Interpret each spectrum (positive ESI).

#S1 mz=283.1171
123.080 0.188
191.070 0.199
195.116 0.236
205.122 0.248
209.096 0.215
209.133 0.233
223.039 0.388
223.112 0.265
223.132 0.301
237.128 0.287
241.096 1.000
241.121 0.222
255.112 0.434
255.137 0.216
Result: Reads as calcium adduct ion (CaC9H22N3O3Na+). Retention 9.3 min.

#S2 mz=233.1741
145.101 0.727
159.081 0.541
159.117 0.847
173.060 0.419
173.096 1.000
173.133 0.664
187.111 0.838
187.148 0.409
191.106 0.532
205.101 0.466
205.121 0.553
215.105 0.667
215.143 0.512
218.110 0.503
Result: Formula: undetermined. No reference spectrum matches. Retention 9.5 min.

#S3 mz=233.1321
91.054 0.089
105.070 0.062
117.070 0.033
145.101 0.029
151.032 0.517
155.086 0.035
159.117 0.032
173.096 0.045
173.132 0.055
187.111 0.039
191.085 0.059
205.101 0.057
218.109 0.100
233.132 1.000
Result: Tentative composition C18H17+. Retention 10.3 min.

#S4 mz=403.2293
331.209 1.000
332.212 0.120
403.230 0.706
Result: Likely formula C18H36O8 ([M+Na]+, ion C18H36NaO8+). Retention 10.1 min.
Structure candidates for C18H36O8 [M+Na]+, most likely first: CC(O)COC(C)COC(C)COC(C)COC(C)COCCC(=O)O 30% | CCC(C)COCCOCCOCCOCCOCCOCCC(=O)O 12% | CC(O)COC(C)COC(C)COC(C)COC(C)COC(C)C(=O)O (in silico) 3% | none of these 55%
Assigned peaks: m/z 331.209 C15H32NaO6+ (C3H4O2 lost) | m/z 403.230 C18H36NaO8+ (precursor)

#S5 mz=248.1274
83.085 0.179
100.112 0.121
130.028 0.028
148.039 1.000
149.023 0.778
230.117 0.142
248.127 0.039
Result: Likely 2-(cyclohexylcarbamoyl)benzoic acid, O=C(O)c1ccccc1C(=O)NC1CCCCC1 (C14H17NO3, [M+H]+). Class: Benzene and substituted derivatives. Retention 9.2 min.
Structure candidates for C14H17NO3 [M+H]+, most likely first: 2-(cyclohexylcarbamoyl)benzoic acid, O=C(O)c1ccccc1C(=O)NC1CCCCC1 76% | none of these 24%
Assigned peaks: m/z 83.085 C6H11+ | m/z 100.112 C6H14N+ | m/z 148.039 C8H6NO2+ | m/z 149.023 C8H5O3+ (C6H13N lost) | m/z 230.117 C14H16NO2+ (H2O lost) | m/z 248.127 C14H18NO3+ (precursor)

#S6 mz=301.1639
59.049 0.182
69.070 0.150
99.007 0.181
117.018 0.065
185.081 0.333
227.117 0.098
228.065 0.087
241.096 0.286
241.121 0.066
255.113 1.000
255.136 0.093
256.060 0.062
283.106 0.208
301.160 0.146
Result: Tentative composition C15H25O6+. A better scan would help confirm this. Much of the strong signal is not assigned to this ion. Retention 9.3 min.

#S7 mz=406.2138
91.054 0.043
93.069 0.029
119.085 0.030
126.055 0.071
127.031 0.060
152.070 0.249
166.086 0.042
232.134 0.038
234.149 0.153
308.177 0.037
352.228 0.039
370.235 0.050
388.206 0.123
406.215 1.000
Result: Fragments with one fitting formula: 152.070 C8H10NO2+, 126.055 C6H8NO2+, 119.085 C9H11+, 93.069 C7H9+, 91.054 C7H7+. Formula: undetermined. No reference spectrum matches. Retention 9.1 min.

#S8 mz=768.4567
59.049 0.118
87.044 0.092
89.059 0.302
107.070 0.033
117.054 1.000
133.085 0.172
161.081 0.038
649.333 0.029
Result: [M+NH4]+ of C33H66O18; best candidate, uncertain: COC(=O)COCCOCCOCCOCCOCCOCCOCCOCCOCCOCCOCCOCCOCCOCCOCCO. Class: Carboxylic acids and derivatives. Retention 9.2 min.
Structure candidates for C33H66O18 [M+NH4]+, most likely first: COC(=O)COCCOCCOCCOCCOCCOCCOCCOCCOCCOCCOCCOCCOCCOCCOCCO 52% | O=C(O)CCOCCOCCOCCOCCOCCOCCOCCOCCOCCOCCOCCOCCOCCOCCOCCO 9% | none of these 39%
Assigned peaks: m/z 59.049 C3H7O+ | m/z 87.044 C4H7O2+ | m/z 89.059 C4H9O2+ | m/z 117.054 C5H9O3+ | m/z 133.085 C6H13O3+

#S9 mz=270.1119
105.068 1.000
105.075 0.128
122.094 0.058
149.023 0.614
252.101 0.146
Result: Tentative composition C16H16NO3+. Another ion of the same compound would help confirm this. Much of the strong signal is not assigned to this ion. Retention 10.1 min.

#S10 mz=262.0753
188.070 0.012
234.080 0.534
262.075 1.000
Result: Tentative composition C11H12N5OS+. Retention 9.3 min.
Assigned peaks: m/z 234.080 C10H12N5S+ (CO lost) | m/z 262.075 C11H12N5OS+ (precursor)

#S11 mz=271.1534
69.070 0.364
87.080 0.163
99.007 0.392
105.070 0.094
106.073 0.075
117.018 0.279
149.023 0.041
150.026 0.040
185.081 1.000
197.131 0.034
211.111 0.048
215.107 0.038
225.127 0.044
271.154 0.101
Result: Tentative composition C14H23O5+. Retention 9.6 min.
Assigned peaks: m/z 69.070 C5H9+ | m/z 87.080 C5H11O+ | m/z 99.007 C4H3O3+ | m/z 105.070 C8H9+ | m/z 117.018 C4H5O4+ | m/z 149.023 C8H5O3+ | m/z 185.081 C9H13O4+ (C5H10O lost) | m/z 271.154 C14H23O5+ (precursor)

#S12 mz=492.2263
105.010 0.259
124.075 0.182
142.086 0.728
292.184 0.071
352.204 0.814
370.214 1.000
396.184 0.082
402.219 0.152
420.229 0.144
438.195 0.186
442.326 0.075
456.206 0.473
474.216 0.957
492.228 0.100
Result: Mass differences fit H2O to 474.216, 2 H2O to 456.206, 3 H2O to 438.195. Fragments with one fitting formula: 142.086 C7H12NO2+, 124.075 C7H10NO+. Formula: undetermined. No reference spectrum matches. Retention 9.4 min.

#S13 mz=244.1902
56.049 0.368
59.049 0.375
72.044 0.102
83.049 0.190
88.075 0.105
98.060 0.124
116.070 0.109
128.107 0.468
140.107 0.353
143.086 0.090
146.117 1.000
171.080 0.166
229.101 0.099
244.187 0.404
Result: [M+H]+ of C13H25NO3; best candidate, uncertain: CC(C)(O)CON1C(C)(C)CC(=O)CC1(C)C. Retention 9.7 min.
Structure candidates for C13H25NO3 [M+H]+, most likely first: CC(C)(O)CON1C(C)(C)CC(=O)CC1(C)C 62% | CC(C)(O)CON1CCC(=O)C(C)(C)C1(C)C 7% | none of these 31%
Assigned peaks: m/z 56.049 C3H6N+ | m/z 59.049 C3H7O+ | m/z 72.044 C3H6NO+ | m/z 83.049 C5H7O+ | m/z 88.075 C4H10NO+ | m/z 98.060 C5H8NO+ | m/z 116.070 C5H10NO2+ | m/z 128.107 C7H14NO+ | m/z 140.107 C8H14NO+ | m/z 146.117 C7H16NO2+ (C6H10O lost) | m/z 244.187 C13H26NO3+ (precursor)

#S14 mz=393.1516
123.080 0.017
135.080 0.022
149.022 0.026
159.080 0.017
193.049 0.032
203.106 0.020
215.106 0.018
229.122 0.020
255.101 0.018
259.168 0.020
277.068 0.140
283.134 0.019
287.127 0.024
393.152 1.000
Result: Tentative composition C18H26NaO8+. Retention 10.0 min.
Assigned peaks: m/z 123.080 C8H11O+ | m/z 135.080 C9H11O+ | m/z 149.022 C8H5O3+ | m/z 159.080 C11H11O+ | m/z 193.049 C10H9O4+ | m/z 203.106 C13H15O2+ | m/z 215.106 C14H15O2+ | m/z 229.122 C15H17O2+ | m/z 255.101 C16H15O3+ | m/z 277.068 C12H14NaO6+ | m/z 287.127 C17H19O4+ | m/z 393.152 C18H26NaO8+ (precursor)

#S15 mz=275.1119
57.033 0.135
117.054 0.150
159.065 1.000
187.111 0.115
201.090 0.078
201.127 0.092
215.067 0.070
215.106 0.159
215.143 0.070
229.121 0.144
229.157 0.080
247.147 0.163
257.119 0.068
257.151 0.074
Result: Tentative composition C12H19O7+. Retention 9.3 min.
Structure candidates for C12H18O7 [M+H]+, most likely first: 2,3-diacetyloxypropyl 4-oxopentanoate, CC(=O)CCC(=O)OCC(COC(C)=O)OC(C)=O 9% | CC(=O)CCC(=O)OC(COC(C)=O)COC(C)=O (in silico) 8% | none of these 83%
Assigned peaks: m/z 57.033 C3H5O+ | m/z 117.054 C5H9O3+ | m/z 159.065 C7H11O4+

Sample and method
Source given for the study: environmental samples
Instrument: Q Exactive
Study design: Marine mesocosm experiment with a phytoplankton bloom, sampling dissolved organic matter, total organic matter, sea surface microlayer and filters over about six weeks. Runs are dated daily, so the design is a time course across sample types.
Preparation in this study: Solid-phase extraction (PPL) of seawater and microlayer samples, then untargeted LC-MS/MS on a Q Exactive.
Extract: solid-phase extraction (PPL)
Material: dissolved organic matter
Setting: seaspray mesocosm
Data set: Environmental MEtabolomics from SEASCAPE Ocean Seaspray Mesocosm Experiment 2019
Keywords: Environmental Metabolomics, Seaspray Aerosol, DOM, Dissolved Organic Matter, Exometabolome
